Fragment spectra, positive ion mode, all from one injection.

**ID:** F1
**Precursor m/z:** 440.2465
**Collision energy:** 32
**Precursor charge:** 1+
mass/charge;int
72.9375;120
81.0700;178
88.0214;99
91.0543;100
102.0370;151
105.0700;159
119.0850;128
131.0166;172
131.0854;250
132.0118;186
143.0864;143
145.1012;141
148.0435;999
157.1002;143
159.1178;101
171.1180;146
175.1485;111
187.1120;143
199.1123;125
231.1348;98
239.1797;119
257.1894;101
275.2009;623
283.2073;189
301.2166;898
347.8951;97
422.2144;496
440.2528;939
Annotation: Small ions: 145.1012 C11H13+, 131.0854 C10H11+, 119.0850 C9H11+, 105.0700 C8H9+, 91.0543 C7H7+, 81.0700 C6H9+. No formula scored well. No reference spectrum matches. RT 11.9 min.

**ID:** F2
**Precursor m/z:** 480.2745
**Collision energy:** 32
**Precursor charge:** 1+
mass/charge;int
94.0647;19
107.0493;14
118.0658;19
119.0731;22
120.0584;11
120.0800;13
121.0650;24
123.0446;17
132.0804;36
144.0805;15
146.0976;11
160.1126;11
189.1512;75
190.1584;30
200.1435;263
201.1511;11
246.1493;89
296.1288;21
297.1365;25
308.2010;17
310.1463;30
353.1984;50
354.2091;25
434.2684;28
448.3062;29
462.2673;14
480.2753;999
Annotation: C29H38NO5+; most likely C29H37NO5 as [M+H]+. No structure assigned. RT 11.9 min.
Peak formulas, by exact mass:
- 480.2753 C29H38NO5+ (precursor)
- 434.2684 C28H36NO3+ loss of CH2O2
- 353.1984 C22H27NO3+•
- 308.2010 C21H26NO+ loss of C8H12O4
- 296.1288 C18H18NO3+ loss of C11H20O2
- 246.1493 C15H20NO2+
- 200.1435 C14H18N+
- 190.1584 C13H20N+
- 189.1512 C13H19N+•
- 160.1126 C11H14N+
- 144.0805 C10H10N+
- 132.0804 C9H10N+
- 123.0446 C7H7O2+
- 121.0650 C8H9O+
- 120.0800 C8H10N+
- 118.0658 C8H8N+
- 107.0493 C7H7O+
- 94.0647 C6H8N+

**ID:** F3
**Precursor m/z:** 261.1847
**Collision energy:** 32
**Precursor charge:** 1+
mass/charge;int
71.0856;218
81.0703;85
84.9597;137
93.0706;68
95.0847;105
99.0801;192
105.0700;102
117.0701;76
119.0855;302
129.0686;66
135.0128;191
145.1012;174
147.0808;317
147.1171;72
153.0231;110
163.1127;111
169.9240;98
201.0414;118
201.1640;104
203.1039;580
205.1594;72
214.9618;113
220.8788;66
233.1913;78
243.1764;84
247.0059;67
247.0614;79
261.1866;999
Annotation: Composition C17H25O2+; not identified further. This scan alone may not settle the call. RT 11.9 min.
Peak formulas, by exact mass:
- 261.1866 C17H25O2+ (precursor)
- 205.1594 C14H21O+ loss of C3H4O
- 201.1640 C15H21+ loss of C2H4O2
- 163.1127 C11H15O+ loss of C6H10O
- 147.1171 C11H15+ loss of C6H10O2
- 147.0808 C10H11O+ loss of C7H14O
- 145.1012 C11H13+ loss of C6H12O2
- 119.0855 C9H11+ loss of C8H14O2
- 117.0701 C9H9+ loss of C8H16O2
- 105.0700 C8H9+ loss of C9H16O2
- 99.0801 C6H11O+ loss of C11H14O
- 95.0847 C7H11+ loss of C10H14O2
- 93.0706 C7H9+ loss of C10H16O2
- 81.0703 C6H9+ loss of C11H16O2
- 71.0856 C5H11+ loss of C12H14O2

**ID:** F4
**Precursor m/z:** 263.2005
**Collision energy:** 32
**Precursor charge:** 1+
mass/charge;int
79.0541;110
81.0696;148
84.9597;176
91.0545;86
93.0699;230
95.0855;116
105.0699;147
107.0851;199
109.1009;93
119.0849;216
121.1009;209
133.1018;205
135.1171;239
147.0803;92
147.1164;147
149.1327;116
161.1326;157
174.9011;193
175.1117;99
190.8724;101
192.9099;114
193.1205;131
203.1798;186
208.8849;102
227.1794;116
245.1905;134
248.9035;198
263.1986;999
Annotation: Neutral losses: H2O to 245.1905, 2 H2O to 227.1794, C2H4O2 to 203.1798. Small ions: 161.1326 C12H17+, 149.1327 C11H17+, 147.1164 C11H15+, 135.1171 C10H15+, 133.1018 C10H13+, 121.1009 C9H13+, 109.1009 C8H13+, 107.0851 C8H11+, 105.0699 C8H9+, 95.0855 C7H11+, 93.0699 C7H9+, 91.0545 C7H7+, 81.0696 C6H9+, 79.0541 C6H7+. No formula scored well. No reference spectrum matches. RT 11.9 min.

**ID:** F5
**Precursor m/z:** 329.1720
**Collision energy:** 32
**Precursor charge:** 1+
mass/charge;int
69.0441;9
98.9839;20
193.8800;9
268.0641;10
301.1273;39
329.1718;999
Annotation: Ion formula probably C18H26NaO4+. RT 11.9 min.

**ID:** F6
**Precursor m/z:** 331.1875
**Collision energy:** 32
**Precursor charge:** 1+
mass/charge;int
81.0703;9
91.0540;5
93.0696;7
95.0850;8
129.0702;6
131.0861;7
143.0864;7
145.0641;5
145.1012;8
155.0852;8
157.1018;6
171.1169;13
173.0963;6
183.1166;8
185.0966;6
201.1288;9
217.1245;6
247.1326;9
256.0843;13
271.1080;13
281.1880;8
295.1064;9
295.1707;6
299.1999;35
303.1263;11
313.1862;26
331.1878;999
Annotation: Ion formula probably C18H28NaO4+. This scan alone may not settle the call. RT 11.9 min.

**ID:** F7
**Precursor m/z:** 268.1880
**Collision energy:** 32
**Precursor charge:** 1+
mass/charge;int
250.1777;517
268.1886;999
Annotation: Neutral losses: H2O to 250.1777. Ranked ion formulas (unconfirmed): C13H27NNaO3+, score 0.13. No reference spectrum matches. RT 11.9 min.

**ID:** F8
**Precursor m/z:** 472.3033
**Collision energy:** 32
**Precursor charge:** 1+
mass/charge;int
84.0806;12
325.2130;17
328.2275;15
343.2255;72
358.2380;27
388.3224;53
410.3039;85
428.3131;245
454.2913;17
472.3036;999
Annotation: C26H43NNaO5+; most likely C26H43NO5 as [M+Na]+. No structure assigned. RT 11.9 min.
Peak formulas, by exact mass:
- 472.3036 C26H43NNaO5+ (precursor)
- 428.3131 C25H43NNaO3+ loss of CO2
- 410.3039 C25H41NNaO2+ loss of CH2O3
- 388.3224 C25H42NO2+ loss of CHNaO3
- 358.2380 C22H32NO3+ loss of C4H11NaO2
- 343.2255 C20H32NaO3+ loss of C6H11NO2
- 328.2275 C21H30NO2+ loss of C5H13NaO3
- 325.2130 C20H30NaO2+ loss of C6H13NO3
- 84.0806 C5H10N+

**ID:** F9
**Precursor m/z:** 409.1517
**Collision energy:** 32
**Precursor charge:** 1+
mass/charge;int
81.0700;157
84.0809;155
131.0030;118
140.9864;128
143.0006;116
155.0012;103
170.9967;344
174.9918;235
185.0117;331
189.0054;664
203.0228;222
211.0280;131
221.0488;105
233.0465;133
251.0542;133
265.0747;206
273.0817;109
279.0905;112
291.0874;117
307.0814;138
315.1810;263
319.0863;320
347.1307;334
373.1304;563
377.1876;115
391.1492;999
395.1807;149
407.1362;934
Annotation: Neutral losses: 2 H2O to 373.1304. Small ions: 84.0809 C5H10N+, 81.0700 C6H9+. No formula scored well. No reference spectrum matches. RT 11.9 min.

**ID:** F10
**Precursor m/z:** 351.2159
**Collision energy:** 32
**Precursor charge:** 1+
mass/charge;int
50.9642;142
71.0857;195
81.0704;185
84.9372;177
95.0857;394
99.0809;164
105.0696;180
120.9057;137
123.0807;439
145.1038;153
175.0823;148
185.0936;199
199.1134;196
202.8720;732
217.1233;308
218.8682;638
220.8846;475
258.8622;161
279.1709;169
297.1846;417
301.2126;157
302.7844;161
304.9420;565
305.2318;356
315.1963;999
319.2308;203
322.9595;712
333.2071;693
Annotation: Ion formula probably C20H31O5+. RT 11.9 min.

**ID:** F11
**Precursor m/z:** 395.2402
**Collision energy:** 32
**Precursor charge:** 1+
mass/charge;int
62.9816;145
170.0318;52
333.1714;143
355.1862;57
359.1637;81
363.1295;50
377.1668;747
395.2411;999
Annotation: Ion formula probably C20H36NaO6+. This scan alone may not settle the call. The spectrum may be mixed. RT 11.9 min.

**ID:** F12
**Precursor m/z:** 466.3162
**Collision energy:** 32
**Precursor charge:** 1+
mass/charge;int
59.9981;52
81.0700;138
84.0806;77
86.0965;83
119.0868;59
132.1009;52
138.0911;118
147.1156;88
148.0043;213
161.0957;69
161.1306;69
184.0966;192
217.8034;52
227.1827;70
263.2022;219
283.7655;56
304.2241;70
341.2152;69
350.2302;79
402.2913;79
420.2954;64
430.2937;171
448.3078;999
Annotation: C26H44NO6+; most likely C26H43NO6 as [M+H]+. No structure assigned. RT 11.9 min.

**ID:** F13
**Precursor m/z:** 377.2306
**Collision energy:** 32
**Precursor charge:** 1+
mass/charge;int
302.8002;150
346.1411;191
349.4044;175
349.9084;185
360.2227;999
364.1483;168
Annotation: Composition C20H34NaO5+; not identified further. This scan alone may not settle the call. Much of the strong signal is not assigned to this ion. RT 12.0 min.

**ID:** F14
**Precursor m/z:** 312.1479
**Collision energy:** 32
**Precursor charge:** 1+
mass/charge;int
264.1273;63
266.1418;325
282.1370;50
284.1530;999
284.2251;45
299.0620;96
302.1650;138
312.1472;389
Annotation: Likely calcium adduct ion: CaC14H26NO4+. RT 12.0 min.

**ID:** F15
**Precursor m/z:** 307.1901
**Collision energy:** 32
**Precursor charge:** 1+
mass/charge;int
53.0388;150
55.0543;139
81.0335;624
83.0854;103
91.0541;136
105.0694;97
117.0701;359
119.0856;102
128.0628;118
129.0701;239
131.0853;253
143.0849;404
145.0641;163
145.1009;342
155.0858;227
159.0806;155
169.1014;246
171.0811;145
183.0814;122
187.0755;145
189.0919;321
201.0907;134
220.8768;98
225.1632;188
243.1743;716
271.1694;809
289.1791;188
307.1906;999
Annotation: Ion formula probably C18H27O4+. This scan alone may not settle the call. RT 12.0 min.
Peak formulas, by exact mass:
- 307.1906 C18H27O4+ (precursor)
- 289.1791 C18H25O3+ loss of H2O
- 271.1694 C18H23O2+ loss of 2 H2O
- 243.1743 C17H23O+ loss of CH2O2 + H2O
- 225.1632 C17H21+ loss of CH6O4
- 189.0919 C12H13O2+ loss of C6H14O2
- 159.0806 C11H11O+ loss of C7H16O3
- 155.0858 C12H11+ loss of C6H16O4
- 145.1009 C11H13+ loss of C7H14O4
- 145.0641 C10H9O+ loss of C8H18O3
- 143.0849 C11H11+ loss of C7H16O4
- 131.0853 C10H11+ loss of C8H16O4
- 129.0701 C10H9+ loss of C8H18O4
- 128.0628 C10H8+•
- 119.0856 C9H11+ loss of C9H16O4
- 117.0701 C9H9+ loss of C9H18O4
- 105.0694 C8H9+
- 91.0541 C7H7+
- 83.0854 C6H11+
- 81.0335 C5H5O+
- 55.0543 C4H7+
- 53.0388 C4H5+
Structure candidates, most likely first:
- 0.09 Marrulactone, CC1CC2OC(=O)C3(C)CCCC(C)(C23)C12CCCC(=O)O2 as [M+H]+
- 0.03 CC1CC2OC(=O)C3(C)CCCC(C)(C23)C1(O)CCCC(=O)O as [M+H-H2O]+
- 0.88 something else

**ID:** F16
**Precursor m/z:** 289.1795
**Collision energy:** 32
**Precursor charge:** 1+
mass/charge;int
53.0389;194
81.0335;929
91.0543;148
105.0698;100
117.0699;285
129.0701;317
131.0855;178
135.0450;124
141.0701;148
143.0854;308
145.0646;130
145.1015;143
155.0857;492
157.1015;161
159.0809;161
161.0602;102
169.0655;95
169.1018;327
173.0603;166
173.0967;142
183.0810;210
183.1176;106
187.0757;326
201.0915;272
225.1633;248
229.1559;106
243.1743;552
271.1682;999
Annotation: Composition C18H25O3+; not identified further. RT 12.0 min.
Peak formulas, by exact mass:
- 243.1743 C17H23O+ loss of CH2O2
- 225.1633 C17H21+ loss of CH2O2 + H2O
- 201.0915 C13H13O2+ loss of C5H12O
- 187.0757 C12H11O2+ loss of C6H14O
- 183.1176 C14H15+ loss of C4H10O3
- 173.0967 C12H13O+ loss of C6H12O2
- 173.0603 C11H9O2+ loss of C7H16O
- 169.1018 C13H13+ loss of C5H12O3
- 161.0602 C10H9O2+ loss of C8H16O
- 159.0809 C11H11O+ loss of C7H14O2
- 157.1015 C12H13+ loss of C6H12O3
- 155.0857 C12H11+ loss of C6H14O3
- 145.1015 C11H13+ loss of C7H12O3
- 145.0646 C10H9O+ loss of C8H16O2
- 143.0854 C11H11+ loss of C7H14O3
- 141.0701 C11H9+ loss of C7H16O3
- 135.0450 C8H7O2+ loss of C10H18O
- 131.0855 C10H11+ loss of C8H14O3
- 129.0701 C10H9+ loss of C8H16O3
- 117.0699 C9H9+ loss of C9H16O3
- 105.0698 C8H9+ loss of C10H16O3
- 91.0543 C7H7+ loss of C11H18O3
- 81.0335 C5H5O+
- 53.0389 C4H5+

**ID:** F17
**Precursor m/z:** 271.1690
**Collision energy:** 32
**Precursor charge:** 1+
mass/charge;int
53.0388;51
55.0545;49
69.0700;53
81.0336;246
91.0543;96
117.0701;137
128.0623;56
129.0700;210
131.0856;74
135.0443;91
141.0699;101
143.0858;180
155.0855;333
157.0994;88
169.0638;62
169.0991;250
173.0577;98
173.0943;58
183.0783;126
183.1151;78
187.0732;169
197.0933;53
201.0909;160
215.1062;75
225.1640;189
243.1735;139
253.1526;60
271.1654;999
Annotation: Neutral losses: CO to 243.1735, CH2O2 to 225.1640, C4H8 to 215.1062. Small ions: 155.0855 C12H11+, 143.0858 C11H11+, 141.0699 C11H9+, 131.0856 C10H11+, 129.0700 C10H9+, 117.0701 C9H9+, 91.0543 C7H7+, 81.0336 C5H5O+, 69.0700 C5H9+, 55.0545 C4H7+, 53.0388 C4H5+. No formula scored well. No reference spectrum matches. RT 12.0 min.

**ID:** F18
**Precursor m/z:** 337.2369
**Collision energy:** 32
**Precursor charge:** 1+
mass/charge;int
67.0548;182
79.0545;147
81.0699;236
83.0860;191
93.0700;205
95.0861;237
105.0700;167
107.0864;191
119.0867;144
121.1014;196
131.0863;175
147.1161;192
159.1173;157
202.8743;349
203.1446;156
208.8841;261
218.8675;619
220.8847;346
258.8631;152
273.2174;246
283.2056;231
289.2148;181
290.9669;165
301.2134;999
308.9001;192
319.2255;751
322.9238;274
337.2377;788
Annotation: Composition C20H33O4+; not identified further. RT 12.0 min.

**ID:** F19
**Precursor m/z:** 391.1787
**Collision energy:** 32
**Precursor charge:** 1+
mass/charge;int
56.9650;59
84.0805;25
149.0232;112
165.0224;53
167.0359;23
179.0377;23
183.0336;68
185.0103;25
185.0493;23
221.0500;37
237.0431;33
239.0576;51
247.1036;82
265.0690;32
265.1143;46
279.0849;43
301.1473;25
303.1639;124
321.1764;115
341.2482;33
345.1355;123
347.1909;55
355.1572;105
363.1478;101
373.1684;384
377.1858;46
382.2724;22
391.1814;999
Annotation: Reads as metal adduct ion. The spectrum may be mixed. RT 12.0 min.

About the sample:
Organism: Homo sapiens
Mass spectrometer: Thermo Q Exactive HF-X Orbitrap
Preparation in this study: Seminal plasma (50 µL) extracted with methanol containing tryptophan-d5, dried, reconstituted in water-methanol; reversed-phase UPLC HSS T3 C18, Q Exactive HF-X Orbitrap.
Clinical group: normal semen quality
Birth outcome: Live birth
Material: seminal plasma
This injection: chromatography: Reversed phase; Acquity UPLC HSS T3 C18 (100 x 2.1mm, 1.8um)
Project: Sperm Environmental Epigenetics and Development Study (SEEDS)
